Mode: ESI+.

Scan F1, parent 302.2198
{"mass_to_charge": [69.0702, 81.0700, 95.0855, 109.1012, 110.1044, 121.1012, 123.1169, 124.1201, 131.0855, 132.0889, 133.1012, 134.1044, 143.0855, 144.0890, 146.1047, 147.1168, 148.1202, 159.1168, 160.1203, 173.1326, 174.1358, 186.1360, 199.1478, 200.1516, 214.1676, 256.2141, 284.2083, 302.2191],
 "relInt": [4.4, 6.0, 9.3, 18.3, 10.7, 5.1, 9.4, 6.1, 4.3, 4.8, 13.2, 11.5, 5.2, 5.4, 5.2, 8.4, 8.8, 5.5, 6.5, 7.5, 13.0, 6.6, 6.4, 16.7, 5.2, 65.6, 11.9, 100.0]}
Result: Ion formula C20H29O2+; adduct and structure open. What was isolated is the M+1 isotope of that ion. RT = 402 s

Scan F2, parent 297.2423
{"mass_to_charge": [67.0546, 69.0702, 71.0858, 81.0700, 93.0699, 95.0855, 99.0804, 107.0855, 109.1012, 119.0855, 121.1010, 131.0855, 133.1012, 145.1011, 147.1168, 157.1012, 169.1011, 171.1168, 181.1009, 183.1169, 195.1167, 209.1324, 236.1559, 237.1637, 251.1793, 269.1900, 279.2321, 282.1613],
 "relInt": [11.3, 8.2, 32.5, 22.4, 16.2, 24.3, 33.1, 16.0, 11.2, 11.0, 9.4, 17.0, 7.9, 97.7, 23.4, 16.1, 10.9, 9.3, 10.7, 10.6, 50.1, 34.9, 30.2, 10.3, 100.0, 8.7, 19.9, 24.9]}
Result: Ion formula C18H33O3+; adduct and structure open. This scan alone may not settle the call. RT = 407 s.
Annotated peaks: 67.0546 = C5H7+; 69.0702 = C5H9+; 71.0858 = C5H11+; 81.0700 = C6H9+; 93.0699 = C7H9+; 95.0855 = C7H11+; 99.0804 = C6H11O+; 107.0855 = C8H11+; 109.1012 = C8H13+; 119.0855 = C9H11+; 279.2321 = C18H31O2+

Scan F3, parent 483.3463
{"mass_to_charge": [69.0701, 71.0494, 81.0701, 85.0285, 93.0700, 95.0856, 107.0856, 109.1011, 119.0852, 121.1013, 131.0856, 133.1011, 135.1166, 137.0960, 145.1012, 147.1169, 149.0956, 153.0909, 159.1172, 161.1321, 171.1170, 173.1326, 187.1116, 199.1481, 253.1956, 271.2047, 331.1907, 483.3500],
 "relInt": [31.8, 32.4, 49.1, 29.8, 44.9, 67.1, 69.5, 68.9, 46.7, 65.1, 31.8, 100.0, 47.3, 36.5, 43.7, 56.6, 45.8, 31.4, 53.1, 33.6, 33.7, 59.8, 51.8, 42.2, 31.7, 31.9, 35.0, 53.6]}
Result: Tentative formulas, best first: C31H47O4+ 0.72. Assuming C31H47O4+: main product ions: 331.1907 C20H27O4+, 253.1956 C19H25+, 199.1481 C15H19+, 187.1116 C13H15O+, 161.1321 C12H17+, 153.0909 C9H13O2+, 149.0956 C10H13O+, 137.0960 C9H13O+, 119.0852 C9H11+, 109.1011 C8H13+, 107.0856 C8H11+, 95.0856 C7H11+, 93.0700 C7H9+, 85.0285 C4H5O2+, 81.0701 C6H9+, 71.0494 C4H7O+, 69.0701 C5H9+. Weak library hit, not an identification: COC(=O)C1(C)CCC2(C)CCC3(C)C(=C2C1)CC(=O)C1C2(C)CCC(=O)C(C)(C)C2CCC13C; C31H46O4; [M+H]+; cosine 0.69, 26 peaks. RT = 407 s

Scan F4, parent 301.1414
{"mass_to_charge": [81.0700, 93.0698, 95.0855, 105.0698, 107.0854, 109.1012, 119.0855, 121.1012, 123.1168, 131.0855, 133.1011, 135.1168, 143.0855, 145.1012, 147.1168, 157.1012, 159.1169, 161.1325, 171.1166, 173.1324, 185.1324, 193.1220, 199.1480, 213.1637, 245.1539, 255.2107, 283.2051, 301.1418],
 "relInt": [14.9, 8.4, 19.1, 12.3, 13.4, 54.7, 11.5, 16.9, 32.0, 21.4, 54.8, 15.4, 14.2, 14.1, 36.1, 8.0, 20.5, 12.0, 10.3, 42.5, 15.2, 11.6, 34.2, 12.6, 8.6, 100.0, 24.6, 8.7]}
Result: Likely formula C16H22O4 ([M+Na]+, ion C16H22NaO4+). RT = 409 s.
Annotated peaks: 81.0700 = C6H9+; 93.0698 = C7H9+; 95.0855 = C7H11+; 105.0698 = C8H9+; 107.0854 = C8H11+; 109.1012 = C8H13+; 119.0855 = C9H11+; 123.1168 = C9H15+; 143.0855 = C11H11+; 161.1325 = C12H17+; 185.1324 = C14H17+; 193.1220 = C12H17O2+; 199.1480 = C15H19+; 301.1418 = C16H22NaO4+ precursor
Candidates for C16H22O4 [M+Na]+, with the chance of each: Dibutyl phthalate, CCCCOC(=O)c1ccccc1C(=O)OCCCC, p=0.22; Diisobutyl phthalate, CC(C)COC(=O)c1ccccc1C(=O)OCC(C)C, p=0.08; Dibutyl terephthalate, CCCCOC(=O)c1ccc(C(=O)OCCCC)cc1, p=0.06; not listed, p=0.64

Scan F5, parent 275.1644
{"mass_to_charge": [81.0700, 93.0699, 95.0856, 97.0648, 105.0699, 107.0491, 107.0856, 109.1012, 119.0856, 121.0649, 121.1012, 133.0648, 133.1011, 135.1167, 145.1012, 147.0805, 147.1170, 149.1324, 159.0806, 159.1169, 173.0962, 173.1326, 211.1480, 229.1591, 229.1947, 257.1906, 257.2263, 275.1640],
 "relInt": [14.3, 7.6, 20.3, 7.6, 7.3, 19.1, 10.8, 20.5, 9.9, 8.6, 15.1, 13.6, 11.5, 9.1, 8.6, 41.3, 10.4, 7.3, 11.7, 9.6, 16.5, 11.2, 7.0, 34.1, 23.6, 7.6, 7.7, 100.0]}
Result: Tentatively Podocarpic acid, CC1(C(=O)O)CCCC2(C)c3cc(O)ccc3CCC12 or a related isomer (C17H22O3, [M+H]+). RT = 410 s.
Annotated peaks: 81.0700 = C6H9+; 93.0699 = C7H9+; 95.0856 = C7H11+; 97.0648 = C6H9O+; 105.0699 = C8H9+; 107.0491 = C7H7O+; 107.0856 = C8H11+; 109.1012 = C8H13+; 119.0856 = C9H11+; 121.0649 = C8H9O+; 133.0648 = C9H9O+; 147.0805 = C10H11O+; 149.1324 = C11H17+; 159.0806 = C11H11O+; 173.0962 = C12H13O+; 211.1480 = C16H19+; 229.1591 = C16H21O+; 275.1640 = C17H23O3+ precursor
Candidates for C17H22O3 [M+H]+, with the chance of each: Podocarpic acid, CC1(C(=O)O)CCCC2(C)c3cc(O)ccc3CCC12, p=0.33; 13-Hydroxy-8,11,13-podocarpatrien-18-oic acid, CC1(C(=O)O)CCCC2(C)c3ccc(O)cc3CCC12, p=0.16; not listed, p=0.51

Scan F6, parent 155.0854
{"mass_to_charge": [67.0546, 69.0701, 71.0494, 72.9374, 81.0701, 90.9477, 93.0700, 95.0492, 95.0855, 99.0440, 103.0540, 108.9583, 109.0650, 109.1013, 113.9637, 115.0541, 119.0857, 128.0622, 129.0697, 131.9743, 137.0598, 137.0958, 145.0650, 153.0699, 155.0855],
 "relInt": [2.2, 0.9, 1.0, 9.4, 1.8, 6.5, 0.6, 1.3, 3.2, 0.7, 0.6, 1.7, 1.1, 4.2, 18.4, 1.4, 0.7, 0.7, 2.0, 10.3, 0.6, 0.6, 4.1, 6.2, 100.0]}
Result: Tentative composition C12H11+. This spectrum alone may not be enough to confirm it. RT = 413 s

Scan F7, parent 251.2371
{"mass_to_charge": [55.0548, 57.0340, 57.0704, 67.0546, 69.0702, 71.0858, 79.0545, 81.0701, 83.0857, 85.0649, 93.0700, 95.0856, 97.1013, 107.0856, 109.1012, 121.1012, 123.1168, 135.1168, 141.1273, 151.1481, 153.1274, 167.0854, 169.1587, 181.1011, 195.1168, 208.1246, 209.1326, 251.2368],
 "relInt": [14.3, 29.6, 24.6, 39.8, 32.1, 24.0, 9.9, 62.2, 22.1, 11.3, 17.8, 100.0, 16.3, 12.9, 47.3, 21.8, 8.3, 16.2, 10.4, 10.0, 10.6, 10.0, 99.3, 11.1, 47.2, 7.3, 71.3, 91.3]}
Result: Likely formula C17H30O ([M+H]+, ion C17H31O+). Likely class: Organooxygen compounds. RT = 414 s.
Annotated peaks: 55.0548 = C4H7+; 57.0340 = C3H5O+; 57.0704 = C4H9+; 67.0546 = C5H7+; 69.0702 = C5H9+; 71.0858 = C5H11+; 79.0545 = C6H7+; 81.0701 = C6H9+; 83.0857 = C6H11+; 85.0649 = C5H9O+; 93.0700 = C7H9+; 95.0856 = C7H11+; 97.1013 = C7H13+; 107.0856 = C8H11+; 109.1012 = C8H13+; 123.1168 = C9H15+; 141.1273 = C9H17O+; 151.1481 = C11H19+; 153.1274 = C10H17O+; 169.1587 = C11H21O+; 251.2368 = C17H31O+ precursor
Candidates for C17H30O [M+H]+, with the chance of each: CCCCCCCCC(=O)C=CC1CCCCC1 (in silico), p=0.11; not listed, p=0.89

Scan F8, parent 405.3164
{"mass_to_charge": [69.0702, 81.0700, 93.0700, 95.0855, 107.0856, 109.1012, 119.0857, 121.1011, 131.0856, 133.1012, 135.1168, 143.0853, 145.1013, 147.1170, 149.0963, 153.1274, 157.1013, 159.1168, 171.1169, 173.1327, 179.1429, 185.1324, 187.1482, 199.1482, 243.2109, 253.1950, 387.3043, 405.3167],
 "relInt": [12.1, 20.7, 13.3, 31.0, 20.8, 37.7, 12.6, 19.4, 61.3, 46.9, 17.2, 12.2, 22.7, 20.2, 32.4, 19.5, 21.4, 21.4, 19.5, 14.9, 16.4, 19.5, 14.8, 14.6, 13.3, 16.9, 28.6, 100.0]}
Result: Ion formula C29H41O+; adduct and structure open. This scan alone may not settle the call. RT = 415 s.
Annotated peaks: 69.0702 = C5H9+; 81.0700 = C6H9+; 93.0700 = C7H9+; 95.0855 = C7H11+; 107.0856 = C8H11+; 109.1012 = C8H13+; 119.0857 = C9H11+; 143.0853 = C11H11+; 149.0963 = C10H13O+; 153.1274 = C10H17O+; 179.1429 = C12H19O+; 185.1324 = C14H17+; 187.1482 = C14H19+; 199.1482 = C15H19+; 243.2109 = C18H27+; 253.1950 = C19H25+; 387.3043 = C29H39+; 405.3167 = C29H41O+ precursor

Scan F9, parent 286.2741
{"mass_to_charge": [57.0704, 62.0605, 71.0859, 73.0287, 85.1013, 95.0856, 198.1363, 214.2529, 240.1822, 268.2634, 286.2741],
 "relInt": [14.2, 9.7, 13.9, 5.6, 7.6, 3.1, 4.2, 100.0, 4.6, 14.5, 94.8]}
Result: [M+H]+ of C17H35NO2; probably 3-hydroxy-N-tetradecylpropanamide, CCCCCCCCCCCCCCNC(=O)CCO or a near isomer. RT = 415 s.
Annotated peaks: 57.0704 = C4H9+; 62.0605 = C2H8NO+; 71.0859 = C5H11+; 73.0287 = C3H5O2+; 85.1013 = C6H13+; 214.2529 = C14H32N+; 268.2634 = C17H34NO+; 286.2741 = C17H36NO2+ precursor
Candidates for C17H35NO2 [M+H]+, with the chance of each: 3-hydroxy-N-tetradecylpropanamide, CCCCCCCCCCCCCCNC(=O)CCO, p=0.81; not listed, p=0.19

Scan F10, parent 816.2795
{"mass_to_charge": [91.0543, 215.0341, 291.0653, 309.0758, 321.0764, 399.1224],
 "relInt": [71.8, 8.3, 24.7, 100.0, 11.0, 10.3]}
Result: Tentative composition C50H42NO10+. RT = 417 s.
Annotated peaks: 91.0543 = C7H7+; 215.0341 = C12H7O4+; 291.0653 = C18H11O4+; 309.0758 = C18H13O5+; 321.0764 = C19H13O5+; 399.1224 = C25H19O5+
Candidates for C50H38O10 [M+NH4]+, with the chance of each: O=C(Cc1ccccc1)Oc1c(OC(=O)Cc2ccccc2)c(-c2ccc(O)cc2)c(OC(=O)Cc2ccccc2)c(OC(=O)Cc2ccccc2)c1-c1ccc(O)cc1, p=0.45; not listed, p=0.55

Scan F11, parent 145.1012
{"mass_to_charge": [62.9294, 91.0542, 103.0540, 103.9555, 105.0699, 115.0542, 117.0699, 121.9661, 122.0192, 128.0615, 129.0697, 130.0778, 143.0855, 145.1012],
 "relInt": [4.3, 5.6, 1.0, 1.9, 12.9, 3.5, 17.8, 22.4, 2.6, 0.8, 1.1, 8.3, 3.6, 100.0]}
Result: Ion formula C11H13+; adduct and structure open. RT = 419 s.
Annotated peaks: 91.0542 = C7H7+; 103.0540 = C8H7+; 105.0699 = C8H9+; 115.0542 = C9H7+; 117.0699 = C9H9+; 129.0697 = C10H9+; 130.0778 = C10H10+•

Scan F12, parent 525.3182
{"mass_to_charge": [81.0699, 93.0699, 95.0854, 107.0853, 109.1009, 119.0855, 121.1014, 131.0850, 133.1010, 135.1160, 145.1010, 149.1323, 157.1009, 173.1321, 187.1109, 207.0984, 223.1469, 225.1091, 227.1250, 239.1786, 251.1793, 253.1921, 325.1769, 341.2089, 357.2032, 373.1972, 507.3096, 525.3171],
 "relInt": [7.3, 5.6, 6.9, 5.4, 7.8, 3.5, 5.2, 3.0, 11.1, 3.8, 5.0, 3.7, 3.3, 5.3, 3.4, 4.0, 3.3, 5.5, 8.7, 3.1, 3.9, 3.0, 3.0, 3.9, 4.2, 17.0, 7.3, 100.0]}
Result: Tentative composition C30H46NaO6+. RT = 420 s.
Annotated peaks: 81.0699 = C6H9+; 93.0699 = C7H9+; 95.0854 = C7H11+; 107.0853 = C8H11+; 109.1009 = C8H13+; 119.0855 = C9H11+; 149.1323 = C11H17+; 187.1109 = C13H15O+; 207.0984 = C10H16NaO3+; 225.1091 = C10H18NaO4+; 227.1250 = C10H20NaO4+; 239.1786 = C18H23+; 251.1793 = C19H23+; 325.1769 = C19H26NaO3+; 341.2089 = C20H30NaO3+; 357.2032 = C20H30NaO4+; 507.3096 = C30H44NaO5+; 525.3171 = C30H46NaO6+ precursor

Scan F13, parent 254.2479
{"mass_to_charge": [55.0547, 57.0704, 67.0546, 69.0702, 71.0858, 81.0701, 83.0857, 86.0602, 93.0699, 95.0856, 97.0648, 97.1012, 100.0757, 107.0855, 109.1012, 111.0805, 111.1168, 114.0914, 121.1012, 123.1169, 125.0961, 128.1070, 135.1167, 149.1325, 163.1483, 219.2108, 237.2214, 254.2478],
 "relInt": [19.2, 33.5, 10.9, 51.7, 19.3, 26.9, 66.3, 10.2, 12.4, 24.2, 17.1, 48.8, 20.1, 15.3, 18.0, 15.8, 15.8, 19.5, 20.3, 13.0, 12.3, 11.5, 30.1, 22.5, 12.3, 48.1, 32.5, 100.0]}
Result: Likely formula C16H31NO ([M+H]+, ion C16H32NO+). Likely class: Fatty Acyls. RT = 426 s.
Annotated peaks: 55.0547 = C4H7+; 57.0704 = C4H9+; 67.0546 = C5H7+; 69.0702 = C5H9+; 71.0858 = C5H11+; 81.0701 = C6H9+; 83.0857 = C6H11+; 86.0602 = C4H8NO+; 93.0699 = C7H9+; 95.0856 = C7H11+; 97.0648 = C6H9O+; 97.1012 = C7H13+; 100.0757 = C5H10NO+; 107.0855 = C8H11+; 109.1012 = C8H13+; 111.0805 = C7H11O+; 111.1168 = C8H15+; 114.0914 = C6H12NO+; 123.1169 = C9H15+; 125.0961 = C8H13O+; 128.1070 = C7H14NO+; 219.2108 = C16H27+; 237.2214 = C16H29O+; 254.2478 = C16H32NO+ precursor

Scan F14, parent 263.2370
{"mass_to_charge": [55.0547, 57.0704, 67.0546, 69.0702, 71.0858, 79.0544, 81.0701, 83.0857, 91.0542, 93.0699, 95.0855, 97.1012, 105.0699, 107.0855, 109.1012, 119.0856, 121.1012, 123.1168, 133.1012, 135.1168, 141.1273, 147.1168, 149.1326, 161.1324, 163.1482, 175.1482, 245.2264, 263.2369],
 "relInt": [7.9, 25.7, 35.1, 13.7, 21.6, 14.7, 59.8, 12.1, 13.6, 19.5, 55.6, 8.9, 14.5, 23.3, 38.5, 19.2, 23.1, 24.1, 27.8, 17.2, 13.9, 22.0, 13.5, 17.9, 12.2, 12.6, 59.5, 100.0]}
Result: Ion formula C18H31O+; adduct and structure open. Likely class: Fatty Acyls. RT = 431 s.
Annotated peaks: 55.0547 = C4H7+; 57.0704 = C4H9+; 67.0546 = C5H7+; 69.0702 = C5H9+; 71.0858 = C5H11+; 79.0544 = C6H7+; 81.0701 = C6H9+; 83.0857 = C6H11+; 91.0542 = C7H7+; 93.0699 = C7H9+; 95.0855 = C7H11+; 97.1012 = C7H13+; 105.0699 = C8H9+; 107.0855 = C8H11+; 109.1012 = C8H13+; 119.0856 = C9H11+; 123.1168 = C9H15+; 141.1273 = C9H17O+; 149.1326 = C11H17+; 161.1324 = C12H17+; 163.1482 = C12H19+; 175.1482 = C13H19+; 245.2264 = C18H29+; 263.2369 = C18H31O+ precursor

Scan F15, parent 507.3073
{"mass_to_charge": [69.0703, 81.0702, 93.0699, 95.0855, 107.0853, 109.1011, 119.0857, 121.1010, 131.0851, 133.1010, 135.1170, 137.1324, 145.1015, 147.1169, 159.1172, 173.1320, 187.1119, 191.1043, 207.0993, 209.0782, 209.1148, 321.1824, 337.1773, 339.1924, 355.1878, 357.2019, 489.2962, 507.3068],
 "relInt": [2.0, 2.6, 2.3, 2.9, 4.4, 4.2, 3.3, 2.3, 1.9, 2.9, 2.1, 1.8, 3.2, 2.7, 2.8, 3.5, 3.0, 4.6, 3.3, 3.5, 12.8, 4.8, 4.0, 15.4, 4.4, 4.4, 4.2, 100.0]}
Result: Likely formula C30H44O5 ([M+Na]+, ion C30H44NaO5+). This ion alone may not settle the call. RT = 432 s.
Annotated peaks: 69.0703 = C5H9+; 81.0702 = C6H9+; 93.0699 = C7H9+; 95.0855 = C7H11+; 107.0853 = C8H11+; 109.1011 = C8H13+; 119.0857 = C9H11+; 137.1324 = C10H17+; 187.1119 = C13H15O+; 191.1043 = C10H16NaO2+; 207.0993 = C10H16NaO3+; 209.0782 = C9H14NaO4+; 209.1148 = C10H18NaO3+; 321.1824 = C20H26NaO2+; 337.1773 = C20H26NaO3+; 339.1924 = C20H28NaO3+; 355.1878 = C20H28NaO4+; 489.2962 = C30H42NaO4+; 507.3068 = C30H44NaO5+ precursor

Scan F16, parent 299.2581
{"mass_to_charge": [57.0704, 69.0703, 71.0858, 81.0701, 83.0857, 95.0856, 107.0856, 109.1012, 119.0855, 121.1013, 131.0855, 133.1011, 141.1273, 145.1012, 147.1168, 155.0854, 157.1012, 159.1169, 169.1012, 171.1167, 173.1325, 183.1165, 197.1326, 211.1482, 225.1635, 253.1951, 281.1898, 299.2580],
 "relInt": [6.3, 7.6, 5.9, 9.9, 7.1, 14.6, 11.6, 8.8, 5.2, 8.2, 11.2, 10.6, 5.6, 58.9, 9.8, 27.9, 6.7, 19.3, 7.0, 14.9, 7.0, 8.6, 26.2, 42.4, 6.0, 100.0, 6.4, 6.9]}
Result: Tentative composition C18H35O3+. RT = 433 s

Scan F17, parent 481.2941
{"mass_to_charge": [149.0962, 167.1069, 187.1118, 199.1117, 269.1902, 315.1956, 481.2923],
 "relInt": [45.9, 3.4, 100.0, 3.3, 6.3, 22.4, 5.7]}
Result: Tentative composition C28H42NaO5+. This ion alone may not settle the call. RT = 434 s.
Annotated peaks: 149.0962 = C10H13O+; 187.1118 = C13H15O+; 269.1902 = C19H25O+; 315.1956 = C20H27O3+; 481.2923 = C28H42NaO5+ precursor

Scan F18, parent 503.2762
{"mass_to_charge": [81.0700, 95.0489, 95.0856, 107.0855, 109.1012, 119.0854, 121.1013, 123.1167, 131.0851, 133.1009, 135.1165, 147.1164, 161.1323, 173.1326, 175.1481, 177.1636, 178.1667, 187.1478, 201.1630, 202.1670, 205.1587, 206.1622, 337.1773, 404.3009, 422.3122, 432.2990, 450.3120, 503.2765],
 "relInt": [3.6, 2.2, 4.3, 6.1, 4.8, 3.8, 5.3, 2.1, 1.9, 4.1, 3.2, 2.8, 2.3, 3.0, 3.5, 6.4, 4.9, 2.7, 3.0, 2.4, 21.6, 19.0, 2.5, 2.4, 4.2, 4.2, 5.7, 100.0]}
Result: Fragments with one fitting formula: 161.1323 C12H17+, 123.1167 C9H15+, 119.0854 C9H11+, 109.1012 C8H13+, 107.0855 C8H11+, 95.0856 C7H11+, 95.0489 C6H7O+, 81.0700 C6H9+. RT = 434 s

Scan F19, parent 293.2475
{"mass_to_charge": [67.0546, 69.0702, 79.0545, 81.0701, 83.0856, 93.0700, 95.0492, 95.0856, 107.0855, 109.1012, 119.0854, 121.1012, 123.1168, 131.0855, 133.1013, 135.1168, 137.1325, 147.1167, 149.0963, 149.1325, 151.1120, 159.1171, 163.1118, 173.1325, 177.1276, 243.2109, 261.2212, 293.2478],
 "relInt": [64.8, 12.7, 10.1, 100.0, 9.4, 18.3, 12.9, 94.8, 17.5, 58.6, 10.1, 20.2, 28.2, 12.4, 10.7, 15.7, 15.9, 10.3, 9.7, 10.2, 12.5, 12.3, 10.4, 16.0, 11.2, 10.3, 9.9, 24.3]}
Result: A weak lead: FA 18:3 methyl ester, C19H32O2, [M+H]+. RT = 439 s.
Annotated peaks: 67.0546 = C5H7+; 69.0702 = C5H9+; 79.0545 = C6H7+; 81.0701 = C6H9+; 83.0856 = C6H11+; 93.0700 = C7H9+; 95.0492 = C6H7O+; 95.0856 = C7H11+; 107.0855 = C8H11+; 109.1012 = C8H13+; 119.0854 = C9H11+; 123.1168 = C9H15+; 137.1325 = C10H17+; 149.0963 = C10H13O+; 149.1325 = C11H17+; 151.1120 = C10H15O+; 163.1118 = C11H15O+; 177.1276 = C12H17O+; 243.2109 = C18H27+; 261.2212 = C18H29O+; 293.2478 = C19H33O2+ precursor

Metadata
Source given for the study: environmental samples
Acquired on: Q Exactive
Sample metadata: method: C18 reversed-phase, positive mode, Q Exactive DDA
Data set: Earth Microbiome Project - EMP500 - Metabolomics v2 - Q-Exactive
